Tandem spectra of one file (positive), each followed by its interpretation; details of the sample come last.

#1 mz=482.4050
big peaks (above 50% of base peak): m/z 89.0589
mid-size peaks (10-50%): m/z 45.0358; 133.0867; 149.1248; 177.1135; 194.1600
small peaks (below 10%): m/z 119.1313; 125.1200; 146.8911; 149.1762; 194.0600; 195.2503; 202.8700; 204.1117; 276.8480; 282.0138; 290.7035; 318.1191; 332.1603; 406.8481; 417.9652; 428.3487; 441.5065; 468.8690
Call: Best ion formula, uncertain: C25H56NO7+. The call may need more than this one scan. Estimated probability 0.69. tR 12.0 min.
Chance of each structure for C25H52O7 [M+NH4]+: CCCCCCCCCCCCCOCCOCCOCCOCCOCCOCCO (0.16); CCCCCCCCCCCC(C)OCCOCCOCCOCCOCCOCCO (in silico) (0.03); something else (0.81)

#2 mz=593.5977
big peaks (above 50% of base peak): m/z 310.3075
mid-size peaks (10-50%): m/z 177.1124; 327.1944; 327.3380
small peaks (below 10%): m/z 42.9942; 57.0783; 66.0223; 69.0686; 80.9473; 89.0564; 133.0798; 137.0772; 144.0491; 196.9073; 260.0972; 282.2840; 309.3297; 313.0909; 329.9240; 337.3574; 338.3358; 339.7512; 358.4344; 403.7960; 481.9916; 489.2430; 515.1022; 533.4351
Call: The ion is C38H77N2O2+. A better scan would help confirm this. tR 12.0 min.

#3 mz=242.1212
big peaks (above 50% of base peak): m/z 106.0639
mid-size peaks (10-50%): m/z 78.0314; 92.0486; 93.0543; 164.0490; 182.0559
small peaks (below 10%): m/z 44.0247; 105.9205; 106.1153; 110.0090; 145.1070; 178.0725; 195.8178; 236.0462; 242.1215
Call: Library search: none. Formula: undetermined. Small ions: 93.0543 C3H9O3+, 92.0486 C6H6N+. tR 12.0 min.

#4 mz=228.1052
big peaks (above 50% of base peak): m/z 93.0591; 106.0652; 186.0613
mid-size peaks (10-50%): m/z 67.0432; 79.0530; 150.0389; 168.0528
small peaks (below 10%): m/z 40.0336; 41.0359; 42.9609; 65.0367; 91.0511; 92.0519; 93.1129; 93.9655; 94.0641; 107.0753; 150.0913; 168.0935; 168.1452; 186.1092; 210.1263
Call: The ion is C11H18NO2S+. A better scan would help confirm this. Some main peaks are unassigned, so the spectrum may be mixed. tR 12.0 min.

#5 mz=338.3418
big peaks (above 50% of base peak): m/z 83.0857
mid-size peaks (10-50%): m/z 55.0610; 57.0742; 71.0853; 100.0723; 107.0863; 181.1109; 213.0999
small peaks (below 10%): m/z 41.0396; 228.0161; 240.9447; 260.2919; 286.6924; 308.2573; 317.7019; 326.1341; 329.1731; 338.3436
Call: Best ion formula, uncertain: C22H44NO+. Estimated probability 0.70. tR 12.1 min.

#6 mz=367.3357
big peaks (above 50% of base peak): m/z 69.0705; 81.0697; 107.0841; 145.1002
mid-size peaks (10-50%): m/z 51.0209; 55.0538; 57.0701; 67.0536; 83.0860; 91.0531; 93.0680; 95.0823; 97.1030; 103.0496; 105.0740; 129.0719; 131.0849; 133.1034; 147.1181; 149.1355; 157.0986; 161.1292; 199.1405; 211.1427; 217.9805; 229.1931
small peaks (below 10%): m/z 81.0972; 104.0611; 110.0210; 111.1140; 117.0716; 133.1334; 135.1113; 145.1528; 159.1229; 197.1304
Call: The ion is C27H43+. tR 12.2 min.

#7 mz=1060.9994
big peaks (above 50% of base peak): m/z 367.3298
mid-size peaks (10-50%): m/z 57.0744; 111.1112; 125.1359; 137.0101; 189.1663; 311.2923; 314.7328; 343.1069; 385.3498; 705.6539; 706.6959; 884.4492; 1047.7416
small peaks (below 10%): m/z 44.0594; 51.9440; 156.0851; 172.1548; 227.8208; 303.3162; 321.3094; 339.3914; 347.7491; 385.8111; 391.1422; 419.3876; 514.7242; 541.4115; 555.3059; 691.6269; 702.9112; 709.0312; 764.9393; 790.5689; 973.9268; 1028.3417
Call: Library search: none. Formula: undetermined. Small ions: 172.1548 C7H18N5+. tR 12.2 min.

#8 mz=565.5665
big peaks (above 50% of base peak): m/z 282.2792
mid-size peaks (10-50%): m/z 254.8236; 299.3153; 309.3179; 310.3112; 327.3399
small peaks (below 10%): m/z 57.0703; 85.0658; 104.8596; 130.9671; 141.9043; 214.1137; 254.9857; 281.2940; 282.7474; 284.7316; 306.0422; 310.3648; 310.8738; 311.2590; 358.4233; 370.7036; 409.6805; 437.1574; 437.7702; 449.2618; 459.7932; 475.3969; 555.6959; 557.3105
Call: Best ion formula, uncertain: C36H73N2O2+. A better scan would help confirm this. Estimated probability 0.77. tR 12.3 min.
Chance of each structure for C36H72N2O2 [M+H]+: N-[2-(hexadecanoylamino)ethyl]octadecanamide, CCCCCCCCCCCCCCCCCC(=O)NCCNC(=O)CCCCCCCCCCCCCCC (0.18); N-[4-(hexadecanoylamino)butyl]hexadecanamide, CCCCCCCCCCCCCCCC(=O)NCCCCNC(=O)CCCCCCCCCCCCCCC (0.15); something else (0.67)

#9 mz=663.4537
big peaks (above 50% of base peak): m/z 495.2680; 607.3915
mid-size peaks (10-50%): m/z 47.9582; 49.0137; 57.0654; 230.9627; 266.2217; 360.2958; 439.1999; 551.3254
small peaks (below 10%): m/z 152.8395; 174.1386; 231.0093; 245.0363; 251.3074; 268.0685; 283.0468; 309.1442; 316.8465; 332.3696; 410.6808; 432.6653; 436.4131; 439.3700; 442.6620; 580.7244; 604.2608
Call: Likely formula C42H63O4P ([M+H]+, ion C42H64O4P+). tR 12.4 min.

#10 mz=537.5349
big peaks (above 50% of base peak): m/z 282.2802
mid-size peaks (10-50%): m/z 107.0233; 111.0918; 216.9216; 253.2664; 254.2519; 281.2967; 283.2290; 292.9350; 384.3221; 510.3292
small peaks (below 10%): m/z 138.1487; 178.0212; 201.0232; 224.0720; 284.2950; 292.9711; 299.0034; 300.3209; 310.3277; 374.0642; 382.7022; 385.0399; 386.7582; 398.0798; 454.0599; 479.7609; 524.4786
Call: Best ion formula, uncertain: C34H69N2O2+. tR 12.4 min.

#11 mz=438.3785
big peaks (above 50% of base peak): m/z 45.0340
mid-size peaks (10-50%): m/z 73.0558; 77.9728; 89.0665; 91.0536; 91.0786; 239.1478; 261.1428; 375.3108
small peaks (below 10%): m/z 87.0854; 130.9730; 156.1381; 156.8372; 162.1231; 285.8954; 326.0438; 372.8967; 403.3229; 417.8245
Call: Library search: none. Formula: undetermined. Small ions: 162.1231 C6H16N3O2+, 156.1381 C9H18NO+, 91.0536 C7H7+, 45.0340 C2H5O+. tR 12.5 min.

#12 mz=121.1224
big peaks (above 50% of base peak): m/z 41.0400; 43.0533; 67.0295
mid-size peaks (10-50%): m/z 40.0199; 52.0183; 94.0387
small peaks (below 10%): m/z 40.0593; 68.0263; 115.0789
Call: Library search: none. Formula: undetermined. tR 12.5 min.

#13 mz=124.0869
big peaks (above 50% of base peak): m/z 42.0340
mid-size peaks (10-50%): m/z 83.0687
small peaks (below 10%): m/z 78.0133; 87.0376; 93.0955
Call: Likely formula C6H9N3 ([M+H]+, ion C6H10N3+). Estimated probability 0.78. tR 12.6 min.
Chance of each structure for C6H9N3 [M+H]+: 3,3'-Iminobispropanenitrile, N#CCCNCCC#N (0.36); benzene-1,3,5-triamine, Nc1cc(N)cc(N)c1 (0.05); Ampyzine, CN(C)c1cnccn1 (0.04); 2-amino-4,6-dimethylpyrimidine, Cc1cc(C)nc(N)n1 (0.03); something else (0.52)

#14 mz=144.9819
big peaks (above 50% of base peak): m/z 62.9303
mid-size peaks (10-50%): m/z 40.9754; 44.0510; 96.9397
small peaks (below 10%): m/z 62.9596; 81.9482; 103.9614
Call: Likely inorganic or metal-containing ion. Estimated probability 0.65. tR 13.0 min.

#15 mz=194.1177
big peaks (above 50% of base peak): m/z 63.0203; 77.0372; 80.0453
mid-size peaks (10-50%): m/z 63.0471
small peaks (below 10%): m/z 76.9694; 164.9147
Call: The ion is C11H16NO2+. Some main peaks are unassigned, so the spectrum may be mixed. tR 13.0 min.

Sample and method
Sample origin: Mus musculus
Preparation in this study: Plasma lipidomics by CSH column LC-QTOF (Agilent 6530B), positive mode, MS/MS of pooled samples.
This injection: health: diabetic; method: CSH lipidomics, positive mode, MS/MS, Agilent 6530B QTOF; material: plasma; strain: NOD
Dataset: Metabolomics Workbench ST000075 - GNPS - Combined Metabolomics and Lipidomics of Type 1 Diabetes (QTOF)
